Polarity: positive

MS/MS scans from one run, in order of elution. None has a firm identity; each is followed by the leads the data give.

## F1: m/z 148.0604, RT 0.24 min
84.045 | 100% C4H6NO+
84.082 | 10%
85.014 | 5%
104.041 | 5%
112.028 | 4%
133.034 | 15%
135.032 | 6%
What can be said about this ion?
[M+H]+ of C5H9NO4; a weak lead is glutamic acid, NC(CCC(=O)O)C(=O)O or something close to it. Likely class: Carboxylic acids and derivatives.
Possible structures for C5H9NO4 [M+H]+ (probability): glutamic acid, NC(CCC(=O)O)C(=O)O, p=33% | 4-Hydroxyglutamate semialdehyde, NC(CC(O)C=O)C(=O)O, p=6% | not listed, p=61%

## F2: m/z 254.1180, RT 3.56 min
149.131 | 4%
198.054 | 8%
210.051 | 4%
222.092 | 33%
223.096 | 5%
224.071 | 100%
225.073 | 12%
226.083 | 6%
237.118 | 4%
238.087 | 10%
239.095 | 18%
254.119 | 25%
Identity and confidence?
Mass differences fit CH4O to 222.092. Tentative formulas, best first: C16H16NO2+ (49% of fragment height). If right, neutral C16H15NO2, [M+H]+. Under C16H16NO2+: fragment formulas: 238.087 C15H12NO2+, 224.071 C14H10NO2+, 222.092 C15H12NO+.

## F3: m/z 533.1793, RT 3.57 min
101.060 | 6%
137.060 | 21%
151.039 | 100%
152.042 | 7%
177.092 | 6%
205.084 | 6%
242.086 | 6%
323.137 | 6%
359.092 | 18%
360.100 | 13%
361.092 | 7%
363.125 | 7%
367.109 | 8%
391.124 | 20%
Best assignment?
Small ions: 137.060 C8H9O2+, 101.060 C5H9O2+.

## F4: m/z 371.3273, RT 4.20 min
71.085 | 4%
101.058 | 5%
137.059 | 8% C8H9O2+
159.083 | 13%
197.016 | 6%
231.063 | 5%
268.263 | 100% C17H34NO+
269.270 | 16%
323.089 | 21%
341.213 | 4%
Annotation?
Tentative composition C21H43N2O3+.
